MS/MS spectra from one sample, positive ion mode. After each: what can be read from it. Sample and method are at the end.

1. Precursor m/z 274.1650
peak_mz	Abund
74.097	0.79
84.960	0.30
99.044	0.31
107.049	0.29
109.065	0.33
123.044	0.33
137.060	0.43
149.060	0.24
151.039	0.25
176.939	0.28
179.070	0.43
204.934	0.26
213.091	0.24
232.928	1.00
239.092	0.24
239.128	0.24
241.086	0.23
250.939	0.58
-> Likely formula C13H23NO5 ([M+H]+, ion C13H24NO5+). A better scan would help confirm this. Estimated probability 0.74. RT 96 s.
Annotated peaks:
239.128 = C13H19O4+ loss of H2O + NH3
179.070 = C10H11O3+ loss of C3H13NO2
149.060 = C9H9O2+ loss of C4H15NO3
137.060 = C8H9O2+ loss of C5H15NO3
123.044 = C7H7O2+ loss of C6H17NO3
109.065 = C7H9O+ loss of C6H15NO4
107.049 = C7H7O+ loss of C6H17NO4
99.044 = C5H7O2+ loss of C8H17NO3
74.097 = C4H12N+

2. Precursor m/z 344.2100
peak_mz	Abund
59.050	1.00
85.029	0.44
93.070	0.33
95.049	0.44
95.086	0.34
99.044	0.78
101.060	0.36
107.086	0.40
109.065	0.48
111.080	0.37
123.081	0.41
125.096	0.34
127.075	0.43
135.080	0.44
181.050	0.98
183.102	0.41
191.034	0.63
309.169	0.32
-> Small ions: 107.086 C8H11+, 95.086 C7H11+, 93.070 C7H9+, 85.029 C4H5O2+, 59.050 C3H7O+. No formula scored well. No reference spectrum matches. RT 161 s.

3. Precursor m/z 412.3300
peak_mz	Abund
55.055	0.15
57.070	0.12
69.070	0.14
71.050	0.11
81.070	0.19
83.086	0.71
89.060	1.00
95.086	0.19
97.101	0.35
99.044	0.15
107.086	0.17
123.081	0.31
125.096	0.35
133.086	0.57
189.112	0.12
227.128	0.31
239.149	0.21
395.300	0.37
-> Small ions: 107.086 C8H11+, 97.101 C7H13+, 95.086 C7H11+, 89.060 C4H9O2+, 83.086 C6H11+, 81.070 C6H9+, 71.050 C4H7O+, 69.070 C5H9+, 57.070 C4H9+, 55.055 C4H7+. Possible markers: 89.060 (polyethylene glycol unit). No formula scored well. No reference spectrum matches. RT 228 s.

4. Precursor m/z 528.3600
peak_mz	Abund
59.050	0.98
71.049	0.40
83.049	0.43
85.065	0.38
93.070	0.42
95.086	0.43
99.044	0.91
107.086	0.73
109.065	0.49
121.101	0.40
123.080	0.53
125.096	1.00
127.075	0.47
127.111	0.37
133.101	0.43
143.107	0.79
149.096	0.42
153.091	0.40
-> Small ions: 107.086 C8H11+, 95.086 C7H11+, 93.070 C7H9+, 85.065 C5H9O+, 71.049 C4H7O+, 59.050 C3H7O+. Formula candidates: C32H51NO3P+ 0.09. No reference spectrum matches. RT 248 s.

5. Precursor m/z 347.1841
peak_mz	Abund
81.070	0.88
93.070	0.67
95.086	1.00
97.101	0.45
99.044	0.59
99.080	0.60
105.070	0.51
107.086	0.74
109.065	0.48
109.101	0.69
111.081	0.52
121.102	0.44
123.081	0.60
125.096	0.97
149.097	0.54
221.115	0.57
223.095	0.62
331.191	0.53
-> Ion formula probably C18H28NaO5+. Estimated probability 0.60. RT 272 s.
Annotated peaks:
221.115 = C11H18NaO3+ loss of C7H10O2
149.097 = C10H13O+ loss of C8H15NaO4
111.081 = C7H11O+
109.101 = C8H13+
109.065 = C7H9O+
107.086 = C8H11+
105.070 = C8H9+
99.080 = C6H11O+
99.044 = C5H7O2+
97.101 = C7H13+
95.086 = C7H11+
93.070 = C7H9+
81.070 = C6H9+

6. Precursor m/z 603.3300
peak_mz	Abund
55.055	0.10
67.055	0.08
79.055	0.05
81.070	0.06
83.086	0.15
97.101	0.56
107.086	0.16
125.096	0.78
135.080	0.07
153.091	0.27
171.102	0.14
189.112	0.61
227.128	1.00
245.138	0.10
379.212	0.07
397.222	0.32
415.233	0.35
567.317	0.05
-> Small ions: 107.086 C8H11+, 97.101 C7H13+, 83.086 C6H11+, 81.070 C6H9+, 79.055 C6H7+, 67.055 C5H7+, 55.055 C4H7+. Formula candidates: C30H52O10P+ 0.16. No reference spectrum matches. RT 289 s.

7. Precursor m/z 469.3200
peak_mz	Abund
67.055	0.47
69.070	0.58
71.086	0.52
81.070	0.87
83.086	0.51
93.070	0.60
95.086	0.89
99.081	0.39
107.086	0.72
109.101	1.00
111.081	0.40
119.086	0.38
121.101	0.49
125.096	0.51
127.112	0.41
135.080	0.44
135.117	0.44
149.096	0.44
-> Small ions: 149.096 C10H13O+, 135.117 C10H15+, 127.112 C8H15O+, 119.086 C9H11+, 109.101 C8H13+, 107.086 C8H11+, 95.086 C7H11+, 93.070 C7H9+, 83.086 C6H11+, 81.070 C6H9+, 71.086 C5H11+, 69.070 C5H9+, 67.055 C5H7+. No formula scored well. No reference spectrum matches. RT 317 s.

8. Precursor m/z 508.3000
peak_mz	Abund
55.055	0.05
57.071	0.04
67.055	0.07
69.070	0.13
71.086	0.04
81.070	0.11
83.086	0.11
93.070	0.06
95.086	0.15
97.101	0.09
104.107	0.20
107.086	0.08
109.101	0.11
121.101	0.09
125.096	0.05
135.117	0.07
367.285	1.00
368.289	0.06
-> Likely formula C24H46NO8P ([M+H]+, ion C24H47NO8P+). Estimated probability 0.84. RT 317 s.
Annotated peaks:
367.285 = C22H39O4+ loss of C2H8NO4P
135.117 = C10H15+
109.101 = C8H13+
107.086 = C8H11+
104.107 = C5H14NO+
97.101 = C7H13+
95.086 = C7H11+
93.070 = C7H9+
83.086 = C6H11+
81.070 = C6H9+
69.070 = C5H9+
67.055 = C5H7+
57.071 = C4H9+
55.055 = C4H7+
Chance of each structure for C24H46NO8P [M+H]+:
0.07 CCCCCCCCC=CCCCCCCCC(=O)OCC(COP(=O)(O)OCCN)OC=O (in silico)
0.93 other

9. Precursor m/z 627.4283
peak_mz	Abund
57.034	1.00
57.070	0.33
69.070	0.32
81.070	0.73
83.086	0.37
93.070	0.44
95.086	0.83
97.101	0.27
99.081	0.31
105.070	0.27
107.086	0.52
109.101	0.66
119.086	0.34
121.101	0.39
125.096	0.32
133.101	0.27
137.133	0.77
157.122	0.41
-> Ion formula probably C38H59O7+. A better scan would help confirm this. Estimated probability 0.70. RT 325 s.
Annotated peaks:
157.122 = C9H17O2+
137.133 = C10H17+
119.086 = C9H11+
109.101 = C8H13+
107.086 = C8H11+
105.070 = C8H9+
99.081 = C6H11O+
97.101 = C7H13+
95.086 = C7H11+
93.070 = C7H9+
83.086 = C6H11+
81.070 = C6H9+
69.070 = C5H9+
57.070 = C4H9+
57.034 = C3H5O+

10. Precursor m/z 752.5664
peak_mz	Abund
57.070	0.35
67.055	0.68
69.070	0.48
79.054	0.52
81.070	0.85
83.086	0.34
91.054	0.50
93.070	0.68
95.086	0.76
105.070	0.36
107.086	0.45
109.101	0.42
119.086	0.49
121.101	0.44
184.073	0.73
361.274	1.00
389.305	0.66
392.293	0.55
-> Formula candidates: C43H78NO9+ 0.72. If right, neutral C43H77NO9, [M+H]+. Under C43H78NO9+: fragment formulas: 389.305 C25H41O3+, 361.274 C23H37O3+, 119.086 C9H11+, 109.101 C8H13+, 107.086 C8H11+, 105.070 C8H9+, 95.086 C7H11+, 93.070 C7H9+, 91.054 C7H7+, 83.086 C6H11+, 81.070 C6H9+, 79.054 C6H7+, 69.070 C5H9+, 67.055 C5H7+, 57.070 C4H9+. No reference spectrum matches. RT 328 s.

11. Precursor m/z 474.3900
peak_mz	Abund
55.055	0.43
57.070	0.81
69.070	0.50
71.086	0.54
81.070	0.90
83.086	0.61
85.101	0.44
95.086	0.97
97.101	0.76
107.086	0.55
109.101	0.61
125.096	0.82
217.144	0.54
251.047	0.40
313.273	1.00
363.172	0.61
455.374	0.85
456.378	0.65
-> Losses from the precursor: H2O to 456.378. Formula candidates: C25H52N3O5+ 0.86. If right, neutral C25H51N3O5, [M+H]+. Under C25H52N3O5+: main product ions: 456.378 C25H50N3O4+, 313.273 C19H37O3+, 217.144 C11H21O4+, 109.101 C8H13+, 107.086 C8H11+, 97.101 C7H13+, 95.086 C7H11+, 85.101 C6H13+, 83.086 C6H11+, 81.070 C6H9+, 71.086 C5H11+, 69.070 C5H9+, 57.070 C4H9+, 55.055 C4H7+. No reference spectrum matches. RT 350 s.

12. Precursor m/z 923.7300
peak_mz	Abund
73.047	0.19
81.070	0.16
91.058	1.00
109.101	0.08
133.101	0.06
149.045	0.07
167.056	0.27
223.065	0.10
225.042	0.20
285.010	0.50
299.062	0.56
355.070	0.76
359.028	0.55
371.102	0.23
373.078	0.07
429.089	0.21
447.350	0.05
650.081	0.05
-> Small ions: 109.101 C8H13+, 81.070 C6H9+. No formula scored well. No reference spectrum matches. RT 440 s.

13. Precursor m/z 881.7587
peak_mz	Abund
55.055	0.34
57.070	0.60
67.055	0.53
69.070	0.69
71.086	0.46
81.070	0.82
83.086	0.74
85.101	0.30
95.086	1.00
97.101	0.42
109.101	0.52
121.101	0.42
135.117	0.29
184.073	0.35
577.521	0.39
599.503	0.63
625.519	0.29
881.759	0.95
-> Small ions: 135.117 C10H15+, 109.101 C8H13+, 97.101 C7H13+, 95.086 C7H11+, 85.101 C6H13+, 83.086 C6H11+, 81.070 C6H9+, 71.086 C5H11+, 69.070 C5H9+, 67.055 C5H7+, 57.070 C4H9+, 55.055 C4H7+. No formula scored well. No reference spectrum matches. RT 461 s.

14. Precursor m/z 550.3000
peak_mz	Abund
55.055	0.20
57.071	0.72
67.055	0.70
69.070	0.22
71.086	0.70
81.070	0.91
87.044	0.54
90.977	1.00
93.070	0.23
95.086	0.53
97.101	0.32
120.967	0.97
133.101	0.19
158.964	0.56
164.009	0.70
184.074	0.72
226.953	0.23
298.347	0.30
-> Small ions: 97.101 C7H13+, 95.086 C7H11+, 93.070 C7H9+, 87.044 C4H7O2+, 81.070 C6H9+, 71.086 C5H11+, 69.070 C5H9+, 67.055 C5H7+, 57.071 C4H9+, 55.055 C4H7+. No formula scored well. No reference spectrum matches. RT 461 s.

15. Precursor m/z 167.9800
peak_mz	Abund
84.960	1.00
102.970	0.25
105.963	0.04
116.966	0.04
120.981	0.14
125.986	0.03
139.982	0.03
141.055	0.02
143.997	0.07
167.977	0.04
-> Likely inorganic or metal-containing ion. Estimated probability 0.80. RT 508 s.

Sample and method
Species: Homo sapiens
Instrument: Q Exactive
Material: vagina
Extract: ethanol-water (9:1)
Clinical group: healthy
Method: C18 positive ESI, Q Exactive
Study: Amerindians UrbanizationGradient
